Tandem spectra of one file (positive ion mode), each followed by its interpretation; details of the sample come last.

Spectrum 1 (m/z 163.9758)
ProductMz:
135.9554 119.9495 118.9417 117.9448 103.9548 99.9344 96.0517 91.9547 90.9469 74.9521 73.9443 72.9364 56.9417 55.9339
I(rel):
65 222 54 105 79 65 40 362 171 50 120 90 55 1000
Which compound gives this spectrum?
Likely inorganic or metal-containing ion. (p = 0.80). RT 8.4 min.

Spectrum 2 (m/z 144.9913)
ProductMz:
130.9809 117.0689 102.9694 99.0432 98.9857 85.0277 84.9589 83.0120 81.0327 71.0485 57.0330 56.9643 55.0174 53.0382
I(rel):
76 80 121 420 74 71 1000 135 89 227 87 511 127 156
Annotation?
Fragments with one fitting formula: 83.0120 C4H3O2+. No formula scored well. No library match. RT 8.4 min.

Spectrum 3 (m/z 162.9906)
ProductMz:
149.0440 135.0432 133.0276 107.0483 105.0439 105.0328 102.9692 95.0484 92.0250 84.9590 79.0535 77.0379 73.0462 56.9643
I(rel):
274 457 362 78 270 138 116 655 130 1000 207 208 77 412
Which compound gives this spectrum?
Likely calcium adduct ion: CaC3H7O5+. (p = 0.51). RT 8.4 min.

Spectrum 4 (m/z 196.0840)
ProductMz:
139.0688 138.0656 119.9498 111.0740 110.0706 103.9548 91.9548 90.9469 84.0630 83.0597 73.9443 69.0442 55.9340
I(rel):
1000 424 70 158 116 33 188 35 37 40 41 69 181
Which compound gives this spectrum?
Fragments with one fitting formula: 138.0656 C6H8N3O+, 110.0706 C5H8N3+, 69.0442 C3H5N2+. No formula scored well. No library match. RT 8.4 min.

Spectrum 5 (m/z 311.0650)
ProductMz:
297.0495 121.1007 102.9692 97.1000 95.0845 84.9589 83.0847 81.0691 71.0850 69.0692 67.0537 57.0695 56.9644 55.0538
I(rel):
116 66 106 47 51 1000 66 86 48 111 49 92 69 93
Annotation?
Likely inorganic or metal-containing ion. A better scan would help confirm this. (p = 0.78). RT 8.4 min.

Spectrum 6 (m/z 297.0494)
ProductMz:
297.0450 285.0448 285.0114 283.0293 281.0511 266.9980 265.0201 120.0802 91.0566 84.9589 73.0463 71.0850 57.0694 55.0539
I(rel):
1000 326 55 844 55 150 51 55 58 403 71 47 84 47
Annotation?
Likely inorganic or metal-containing ion. A better scan would help confirm this. (p = 0.78). RT 8.4 min.

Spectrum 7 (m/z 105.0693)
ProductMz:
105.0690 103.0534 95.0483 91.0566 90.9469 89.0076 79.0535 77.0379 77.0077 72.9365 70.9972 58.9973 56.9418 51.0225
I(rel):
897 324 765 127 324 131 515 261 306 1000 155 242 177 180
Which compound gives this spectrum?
Best ion formula, uncertain: C8H9+. Possibly formed in the source. Some main peaks are unassigned, so the spectrum may be mixed. RT 8.4 min.

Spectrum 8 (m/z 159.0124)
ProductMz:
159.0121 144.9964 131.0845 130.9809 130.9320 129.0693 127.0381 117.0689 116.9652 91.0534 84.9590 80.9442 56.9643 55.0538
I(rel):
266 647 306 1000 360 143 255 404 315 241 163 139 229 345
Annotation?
Neutral losses: C2H4 to 130.9809, C3H6 to 116.9652. Fragments with one fitting formula: 55.0538 C4H7+. No formula scored well. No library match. RT 8.4 min.

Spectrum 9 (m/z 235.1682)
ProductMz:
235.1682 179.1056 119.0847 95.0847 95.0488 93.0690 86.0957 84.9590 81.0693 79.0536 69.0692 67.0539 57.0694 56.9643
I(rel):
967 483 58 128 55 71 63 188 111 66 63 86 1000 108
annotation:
[precursor] [C11H15O2+ loss of C4H8] [C9H11+] [C7H11+] [C6H7O+] [C7H9+] - - [C6H9+] [C6H7+] [C5H9+] [C5H7+] [C4H9+] -
What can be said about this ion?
[M+H]+ of C15H22O2; a weak lead is 3,5-Ditert-butyl-4-hydroxybenzaldehyde, CC(C)(C)c1cc(C=O)cc(C(C)(C)C)c1O or something close to it. (p = 0.54). RT 8.4 min.
Chance of each structure for C15H22O2 [M+H]+: 3,5-Ditert-butyl-4-hydroxybenzaldehyde, CC(C)(C)c1cc(C=O)cc(C(C)(C)C)c1O 0.36 | 3,5-Di-tert-butylsalicylaldehyde, CC(C)(C)c1cc(C=O)c(O)c(C(C)(C)C)c1 0.12 | none of these 0.52

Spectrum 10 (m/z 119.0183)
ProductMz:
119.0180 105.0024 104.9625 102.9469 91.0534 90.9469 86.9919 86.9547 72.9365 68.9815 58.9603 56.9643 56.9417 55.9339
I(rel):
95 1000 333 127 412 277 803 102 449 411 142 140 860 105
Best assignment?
Likely inorganic or metal-containing ion. (p = 0.80). RT 8.4 min.

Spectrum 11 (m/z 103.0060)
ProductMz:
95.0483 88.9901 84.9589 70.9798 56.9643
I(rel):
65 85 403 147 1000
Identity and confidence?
Likely inorganic or metal-containing ion. (p = 0.80). RT 8.4 min.

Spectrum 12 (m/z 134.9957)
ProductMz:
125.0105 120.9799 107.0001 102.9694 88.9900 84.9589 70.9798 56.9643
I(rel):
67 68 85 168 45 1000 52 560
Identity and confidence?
Likely calcium adduct ion: CaC2H7O4+. (p = 0.78). RT 8.5 min.

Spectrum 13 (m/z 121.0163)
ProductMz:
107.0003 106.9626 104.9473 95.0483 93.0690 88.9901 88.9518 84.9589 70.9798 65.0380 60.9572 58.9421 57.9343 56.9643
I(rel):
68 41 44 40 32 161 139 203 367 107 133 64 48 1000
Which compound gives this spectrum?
Likely calcium adduct ion: CaC2H9O3+. (p = 0.84). RT 8.5 min.

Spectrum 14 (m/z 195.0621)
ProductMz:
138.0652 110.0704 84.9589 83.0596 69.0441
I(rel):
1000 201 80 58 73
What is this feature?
Best ion formula, uncertain: C8H12NaO4+. This ion alone may not settle the call. RT 8.5 min.

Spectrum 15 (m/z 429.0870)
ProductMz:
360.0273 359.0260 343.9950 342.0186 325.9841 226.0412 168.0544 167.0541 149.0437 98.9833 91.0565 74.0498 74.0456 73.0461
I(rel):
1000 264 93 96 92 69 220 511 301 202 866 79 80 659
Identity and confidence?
Likely siloxane background ion. A better scan would help confirm this. (p = 0.93). RT 8.5 min.

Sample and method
Source: Homo sapiens
Mass spectrometer: Orbitrap Fusion Lumos
Group: suite 3 material B
Material: plasma (NIST RM 8231 suite)
Extract: cold ethanol protein precipitation
Method: C18 HSS T3, positive mode
Title: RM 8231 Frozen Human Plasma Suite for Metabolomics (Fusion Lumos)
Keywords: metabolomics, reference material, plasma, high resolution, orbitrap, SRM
